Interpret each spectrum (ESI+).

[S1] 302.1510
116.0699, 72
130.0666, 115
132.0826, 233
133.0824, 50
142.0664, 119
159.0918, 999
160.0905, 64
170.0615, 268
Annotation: Likely trp-pro, NC(Cc1c[nH]c2ccccc12)C(=O)N1CCCC1C(=O)O or a close isomer (C16H19N3O3, [M+H]+). Likely class: Carboxylic acids and derivatives. (p = 0.84). Observed at 2.9 min.
Fragment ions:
- m/z 130.0666 C9H8N+
- m/z 142.0664 C10H8N+
- m/z 159.0918 C10H11N2+
- m/z 170.0615 C11H8NO+
Ranked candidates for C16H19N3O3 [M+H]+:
- trp-pro, NC(Cc1c[nH]c2ccccc12)C(=O)N1CCCC1C(=O)O: 0.84
- other: 0.16

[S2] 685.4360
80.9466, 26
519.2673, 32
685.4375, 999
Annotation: The ion is C42H63NaO4P+. Another ion of the same compound would help confirm this. Observed at 11.3 min.

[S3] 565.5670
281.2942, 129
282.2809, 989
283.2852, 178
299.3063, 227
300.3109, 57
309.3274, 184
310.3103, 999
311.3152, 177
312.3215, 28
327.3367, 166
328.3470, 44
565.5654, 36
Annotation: Likely N-[2-(hexadecanoylamino)ethyl]octadecanamide, CCCCCCCCCCCCCCCCCC(=O)NCCNC(=O)CCCCCCCCCCCCCCC or a close isomer (C36H72N2O2, [M+H]+). Likely class: Fatty Acyls. (p = 0.73). Observed at 9.6 min.
Fragment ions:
- m/z 282.2809 C18H36NO+
- m/z 299.3063 C18H39N2O+
- m/z 309.3274 C20H41N2+
- m/z 310.3103 C20H40NO+
- m/z 327.3367 C20H43N2O+
- m/z 565.5654 precursor
Ranked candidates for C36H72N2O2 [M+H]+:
- N-[2-(hexadecanoylamino)ethyl]octadecanamide, CCCCCCCCCCCCCCCCCC(=O)NCCNC(=O)CCCCCCCCCCCCCCC: 0.73
- other: 0.27

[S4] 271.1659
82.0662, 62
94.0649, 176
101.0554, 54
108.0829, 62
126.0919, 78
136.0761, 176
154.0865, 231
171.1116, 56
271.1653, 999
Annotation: Likely formula C13H22N2O4 ([M+H]+, ion C13H23N2O4+). A better scan would help confirm this. (p = 0.72). Observed at 2.2 min.
Fragment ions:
- m/z 82.0662 C5H8N+
- m/z 94.0649 C6H8N+
- m/z 126.0919 C7H12NO+
- m/z 136.0761 C8H10NO+
- m/z 154.0865 C8H12NO2+
- m/z 271.1653 precursor

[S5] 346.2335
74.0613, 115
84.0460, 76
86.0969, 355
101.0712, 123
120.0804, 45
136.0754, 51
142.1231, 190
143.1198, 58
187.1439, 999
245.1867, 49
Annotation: Tentatively Thr-Leu-Ile, CCC(C)C(NC(=O)C(CC(C)C)NC(=O)C(N)C(C)O)C(=O)O or a related isomer (C16H31N3O5, [M+H]+). Likely class: Polypeptides. (p = 0.51). Observed at 3.1 min.
Fragment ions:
- m/z 74.0613 C3H8NO+
- m/z 86.0969 C5H12N+
- m/z 101.0712 C4H9N2O+
- m/z 120.0804 C8H10N+
- m/z 136.0754 C8H10NO+
- m/z 142.1231 C8H16NO+
- m/z 187.1439 C9H19N2O2+
- m/z 245.1867 C12H25N2O3+
Ranked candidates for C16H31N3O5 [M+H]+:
- Thr-Ile-Leu, CCC(C)C(NC(=O)C(N)C(C)O)C(=O)NC(CC(C)C)C(=O)O: 0.10
- Thr-Ile-Ile, CCC(C)C(NC(=O)C(NC(=O)C(N)C(C)O)C(C)CC)C(=O)O: 0.08
- Thr-Leu-Ile, CCC(C)C(NC(=O)C(CC(C)C)NC(=O)C(N)C(C)O)C(=O)O: 0.05
- Thr-Leu-Leu, CC(C)CC(NC(=O)C(CC(C)C)NC(=O)C(N)C(C)O)C(=O)O: 0.04
- other: 0.73

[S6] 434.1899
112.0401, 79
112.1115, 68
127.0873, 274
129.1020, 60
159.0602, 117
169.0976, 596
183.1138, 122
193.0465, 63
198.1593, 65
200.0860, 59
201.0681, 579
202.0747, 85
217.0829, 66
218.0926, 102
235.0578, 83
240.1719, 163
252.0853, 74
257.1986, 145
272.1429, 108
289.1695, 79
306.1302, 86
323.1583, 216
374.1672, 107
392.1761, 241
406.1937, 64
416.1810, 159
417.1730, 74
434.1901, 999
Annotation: Likely formula C17H31N5O4S2 ([M+H]+, ion C17H32N5O4S2+). (p = 0.82). Observed at 0.4 min.
Fragment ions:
- m/z 112.0401 C5H6NO2+
- m/z 112.1115 C7H14N+
- m/z 127.0873 C6H11N2O+
- m/z 129.1020 C6H13N2O+
- m/z 159.0602 C6H11N2OS+
- m/z 169.0976 C8H13N2O2+
- m/z 183.1138 C9H15N2O2+
- m/z 193.0465 C6H13N2OS2+
- m/z 200.0860 C8H14N3OS+
- m/z 201.0681 C6H11N5OS+•
- m/z 202.0747 C11H10N2O2+•
- m/z 217.0829 C9H17N2S2+
- m/z 218.0926 C11H12N3O2+
- m/z 240.1719 C12H22N3O2+
- m/z 257.1986 C12H25N4O2+
- m/z 272.1429 C12H22N3O2S+
- m/z 289.1695 C12H25N4O2S+
- m/z 306.1302 C12H24N3O2S2+
- m/z 323.1583 C12H27N4O2S2+
- m/z 374.1672 C15H28N5O2S2+
- m/z 406.1937 C16H32N5O3S2+
- m/z 416.1810 C17H30N5O3S2+
- m/z 434.1901 precursor

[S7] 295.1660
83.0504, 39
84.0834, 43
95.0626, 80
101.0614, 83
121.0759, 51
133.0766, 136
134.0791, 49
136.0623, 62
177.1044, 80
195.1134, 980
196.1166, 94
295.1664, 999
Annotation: Candidate ion formulas, none certain: C15H23N2O4+ 0.29. Fragments with one fitting formula: 133.0766 C8H9N2+, 121.0759 C7H9N2+. Observed at 2.4 min.

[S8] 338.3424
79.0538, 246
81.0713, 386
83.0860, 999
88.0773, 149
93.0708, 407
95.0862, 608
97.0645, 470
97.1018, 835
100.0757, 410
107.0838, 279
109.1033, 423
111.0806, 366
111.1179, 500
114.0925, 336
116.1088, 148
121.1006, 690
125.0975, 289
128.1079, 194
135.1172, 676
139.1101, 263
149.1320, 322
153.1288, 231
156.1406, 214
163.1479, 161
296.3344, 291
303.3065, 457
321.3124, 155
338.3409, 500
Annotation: Likely formula C22H43NO ([M+H]+, ion C22H44NO+). Likely class: Fatty Acyls. (p = 0.95). Observed at 9.8 min.
Fragment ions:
- m/z 79.0538 C6H7+
- m/z 83.0860 C6H11+
- m/z 93.0708 C7H9+
- m/z 95.0862 C7H11+
- m/z 97.0645 C6H9O+
- m/z 97.1018 C7H13+
- m/z 100.0757 C5H10NO+
- m/z 111.0806 C7H11O+
- m/z 111.1179 C8H15+
- m/z 114.0925 C6H12NO+
- m/z 121.1006 C9H13+
- m/z 125.0975 C8H13O+
- m/z 128.1079 C7H14NO+
- m/z 135.1172 C10H15+
- m/z 149.1320 C11H17+
- m/z 153.1288 C10H17O+
- m/z 163.1479 C12H19+
- m/z 303.3065 C22H39+
- m/z 338.3409 precursor

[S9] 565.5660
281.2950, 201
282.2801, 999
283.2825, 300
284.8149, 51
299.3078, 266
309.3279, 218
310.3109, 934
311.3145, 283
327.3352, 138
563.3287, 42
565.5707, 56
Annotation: Likely N-[2-(hexadecanoylamino)ethyl]octadecanamide, CCCCCCCCCCCCCCCCCC(=O)NCCNC(=O)CCCCCCCCCCCCCCC or a close isomer (C36H72N2O2, [M+H]+). Likely class: Fatty Acyls. (p = 0.73). Observed at 9.5 min.
Fragment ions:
- m/z 281.2950 C18H37N2+
- m/z 282.2801 C18H36NO+
- m/z 299.3078 C18H39N2O+
- m/z 309.3279 C20H41N2+
- m/z 310.3109 C20H40NO+
- m/z 565.5707 precursor
Ranked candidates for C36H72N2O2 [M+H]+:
- N-[2-(hexadecanoylamino)ethyl]octadecanamide, CCCCCCCCCCCCCCCCCC(=O)NCCNC(=O)CCCCCCCCCCCCCCC: 0.73
- other: 0.27

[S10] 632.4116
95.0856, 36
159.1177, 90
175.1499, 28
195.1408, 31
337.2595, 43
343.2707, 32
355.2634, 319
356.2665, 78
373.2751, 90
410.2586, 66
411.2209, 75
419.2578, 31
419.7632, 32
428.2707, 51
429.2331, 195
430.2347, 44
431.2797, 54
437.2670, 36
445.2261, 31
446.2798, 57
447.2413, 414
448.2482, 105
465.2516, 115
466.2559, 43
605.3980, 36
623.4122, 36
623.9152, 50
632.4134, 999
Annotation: Fragments with one fitting formula: 159.1177 C12H15+, 95.0856 C7H11+. Observed at 5.0 min.

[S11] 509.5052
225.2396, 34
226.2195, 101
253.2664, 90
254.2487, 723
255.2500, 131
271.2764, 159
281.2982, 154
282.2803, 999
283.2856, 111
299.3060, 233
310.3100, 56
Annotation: Tentatively N-[2-(tetradecanoylamino)ethyl]hexadecanamide, CCCCCCCCCCCCCCCC(=O)NCCNC(=O)CCCCCCCCCCCCC or a related isomer (C32H64N2O2, [M+H]+). Likely class: Fatty Acyls. (p = 0.50). Observed at 10.6 min.
Fragment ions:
- m/z 254.2487 C16H32NO+
- m/z 271.2764 C16H35N2O+
- m/z 282.2803 C18H36NO+
- m/z 299.3060 C18H39N2O+
- m/z 310.3100 C20H40NO+
Ranked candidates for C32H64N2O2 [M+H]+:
- N-[2-(tetradecanoylamino)ethyl]hexadecanamide, CCCCCCCCCCCCCCCC(=O)NCCNC(=O)CCCCCCCCCCCCC: 0.50
- other: 0.50

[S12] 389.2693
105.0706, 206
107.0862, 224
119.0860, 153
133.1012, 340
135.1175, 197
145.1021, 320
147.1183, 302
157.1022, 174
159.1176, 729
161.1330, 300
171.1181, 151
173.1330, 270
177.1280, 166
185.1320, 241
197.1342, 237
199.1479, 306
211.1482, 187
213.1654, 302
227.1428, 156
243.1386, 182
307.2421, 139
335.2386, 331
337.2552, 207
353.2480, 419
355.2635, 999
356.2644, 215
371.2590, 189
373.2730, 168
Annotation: The ion is C24H37O4+. Likely class: Steroids and steroid derivatives. (p = 1.00). Observed at 5.0 min.
Fragment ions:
- m/z 105.0706 C8H9+
- m/z 107.0862 C8H11+
- m/z 119.0860 C9H11+
- m/z 133.1012 C10H13+
- m/z 135.1175 C10H15+
- m/z 145.1021 C11H13+
- m/z 147.1183 C11H15+
- m/z 157.1022 C12H13+
- m/z 159.1176 C12H15+
- m/z 161.1330 C12H17+
- m/z 171.1181 C13H15+
- m/z 173.1330 C13H17+
- m/z 177.1280 C12H17O+
- m/z 185.1320 C14H17+
- m/z 197.1342 C15H17+
- m/z 199.1479 C15H19+
- m/z 211.1482 C16H19+
- m/z 213.1654 C16H21+
- m/z 227.1428 C16H19O+
- m/z 243.1386 C16H19O2+
- m/z 307.2421 C23H31+
- m/z 335.2386 C24H31O+
- m/z 353.2480 C24H33O2+
- m/z 371.2590 C24H35O3+

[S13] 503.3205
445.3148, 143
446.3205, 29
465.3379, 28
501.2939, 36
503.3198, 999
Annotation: Likely formula C24H48O9 ([M+Na]+, ion C24H48NaO9+). A better scan would help confirm this. (p = 0.74). Observed at 6.7 min.
Ranked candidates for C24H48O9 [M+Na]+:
- CCCCCCCCCCOCCOCCOCCOCCOCCOCCOCC(=O)O: 0.33
- other: 0.67

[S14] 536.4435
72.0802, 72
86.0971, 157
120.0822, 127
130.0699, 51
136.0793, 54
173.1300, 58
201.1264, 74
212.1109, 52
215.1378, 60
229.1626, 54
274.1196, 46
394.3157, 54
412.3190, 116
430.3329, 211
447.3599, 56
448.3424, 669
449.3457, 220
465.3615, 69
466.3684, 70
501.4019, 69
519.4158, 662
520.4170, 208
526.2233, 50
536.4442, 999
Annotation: Likely formula C31H57N3O4 ([M+H]+, ion C31H58N3O4+). (p = 0.83). Observed at 3.6 min.
Fragment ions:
- m/z 72.0802 C4H10N+
- m/z 86.0971 C5H12N+
- m/z 173.1300 C8H17N2O2+
- m/z 201.1264 C12H15N3+•
- m/z 412.3190 C22H42N3O4+
- m/z 447.3599 C27H47N2O3+
- m/z 448.3424 C27H46NO4+
- m/z 466.3684 C26H48N3O4+
- m/z 519.4158 C31H55N2O4+
- m/z 536.4442 precursor
Ranked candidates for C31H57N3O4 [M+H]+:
- CC(CCC(=O)NCCCNCCCCN)C1CCC2C3C(O)C(O)C4CC(O)CCC4(C)C3CCC12C (in silico): 0.13
- Spermidine-CA, CC(CCC(=O)NCCCNCCCCN)C1CCC2C3C(O)CC4CC(O)CCC4(C)C3CC(O)C12C (in silico): 0.03
- other: 0.84

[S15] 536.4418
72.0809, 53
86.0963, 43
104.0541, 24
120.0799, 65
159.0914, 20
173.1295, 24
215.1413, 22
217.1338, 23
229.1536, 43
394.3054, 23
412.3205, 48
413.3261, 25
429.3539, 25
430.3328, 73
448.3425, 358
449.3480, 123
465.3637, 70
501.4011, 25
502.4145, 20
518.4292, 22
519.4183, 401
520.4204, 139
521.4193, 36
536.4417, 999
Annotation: Likely formula C31H57N3O4 ([M+H]+, ion C31H58N3O4+). (p = 0.85). Observed at 3.6 min.
Fragment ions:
- m/z 72.0809 C4H10N+
- m/z 86.0963 C5H12N+
- m/z 159.0914 C10H11N2+
- m/z 173.1295 C8H17N2O2+
- m/z 217.1338 C13H17N2O+
- m/z 394.3054 C22H40N3O3+
- m/z 412.3205 C22H42N3O4+
- m/z 448.3425 C27H46NO4+
- m/z 519.4183 C31H55N2O4+
- m/z 536.4417 precursor
Ranked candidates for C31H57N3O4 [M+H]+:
- CC(CCC(=O)NCCCNCCCCN)C1CCC2C3C(O)C(O)C4CC(O)CCC4(C)C3CCC12C (in silico): 0.13
- Spermidine-CA, CC(CCC(=O)NCCCNCCCCN)C1CCC2C3C(O)CC4CC(O)CCC4(C)C3CC(O)C12C (in silico): 0.03
- other: 0.84

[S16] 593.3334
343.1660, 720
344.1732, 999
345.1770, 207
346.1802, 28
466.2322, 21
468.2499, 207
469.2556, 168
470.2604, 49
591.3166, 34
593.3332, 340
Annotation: Likely formula C33H44N4O6 ([M+H]+, ion C33H45N4O6+). Likely class: Tetrapyrroles and derivatives. (p = 0.88). Observed at 4.1 min.
Fragment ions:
- m/z 343.1660 C19H23N2O4+
- m/z 344.1732 C19H24N2O4+•
- m/z 468.2499 C26H34N3O5+
- m/z 593.3332 precursor
Ranked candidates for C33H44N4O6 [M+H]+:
- CCC1=C(C)C(=O)NC1CC1=NC(=Cc2[nH]c(CC3NC(=O)C(CC)C3C)c(C)c2CCC(=O)O)C(CCC(=O)O)=C1C (in silico): 0.12
- CCC=C(C)C(Cc1[nH]c(C=C2N=C(CC3NC(=O)C(C)=C3CC)C(C)=C2CCC(=O)O)c(CCC(=O)O)c1C)NC=O: 0.04
- other: 0.84

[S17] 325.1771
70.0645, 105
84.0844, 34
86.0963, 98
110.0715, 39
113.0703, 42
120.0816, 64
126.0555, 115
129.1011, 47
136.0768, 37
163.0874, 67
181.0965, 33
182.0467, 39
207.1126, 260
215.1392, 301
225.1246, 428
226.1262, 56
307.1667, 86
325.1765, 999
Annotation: Likely formula C16H24N2O5 ([M+H]+, ion C16H25N2O5+). A better scan would help confirm this. (p = 0.72). Observed at 2.8 min.
Fragment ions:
- m/z 70.0645 C4H8N+
- m/z 86.0963 C5H12N+
- m/z 113.0703 C5H9N2O+
- m/z 120.0816 C8H10N+
- m/z 126.0555 C6H8NO2+
- m/z 136.0768 C8H10NO+
- m/z 163.0874 C9H11N2O+
- m/z 207.1126 C11H15N2O2+
- m/z 215.1392 C10H19N2O3+
- m/z 225.1246 C11H17N2O3+
- m/z 307.1667 C16H23N2O4+
- m/z 325.1765 precursor
Ranked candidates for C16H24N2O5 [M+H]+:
- Z-DAP(BOC)-OL, CC(C)(C)OC(=O)NCC(CO)NC(=O)OCc1ccccc1: 0.09
- CC(C)(C)OC(=O)NC(CO)CNC(=O)OCc1ccccc1: 0.06
- other: 0.85

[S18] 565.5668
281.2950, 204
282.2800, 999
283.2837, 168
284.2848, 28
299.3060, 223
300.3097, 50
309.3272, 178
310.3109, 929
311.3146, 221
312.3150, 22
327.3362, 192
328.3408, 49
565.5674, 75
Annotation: Likely N-[2-(hexadecanoylamino)ethyl]octadecanamide, CCCCCCCCCCCCCCCCCC(=O)NCCNC(=O)CCCCCCCCCCCCCCC or a close isomer (C36H72N2O2, [M+H]+). Likely class: Fatty Acyls. (p = 0.73). Observed at 9.6 min.
Fragment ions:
- m/z 281.2950 C18H37N2+
- m/z 282.2800 C18H36NO+
- m/z 299.3060 C18H39N2O+
- m/z 309.3272 C20H41N2+
- m/z 310.3109 C20H40NO+
- m/z 327.3362 C20H43N2O+
- m/z 565.5674 precursor
Ranked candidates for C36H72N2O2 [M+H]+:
- N-[2-(hexadecanoylamino)ethyl]octadecanamide, CCCCCCCCCCCCCCCCCC(=O)NCCNC(=O)CCCCCCCCCCCCCCC: 0.73
- other: 0.27

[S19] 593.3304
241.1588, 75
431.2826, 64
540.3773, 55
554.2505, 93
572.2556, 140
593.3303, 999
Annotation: Tentative composition C30H50NaO10+. Another ion of the same compound would help confirm this. Observed at 4.4 min.

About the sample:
Organism or sample type: Mus musculus
Mass spectrometer: maXis
Material: cecal content
Extract: 50% methanol
Time: post-injection day 10
Method: C18 UHPLC maXis positive
Genotype: ChAT-Cre
Latitude and longitude as deposited: 34.15 N, 118.14 W
Treatment: DREADD stimulation
Title: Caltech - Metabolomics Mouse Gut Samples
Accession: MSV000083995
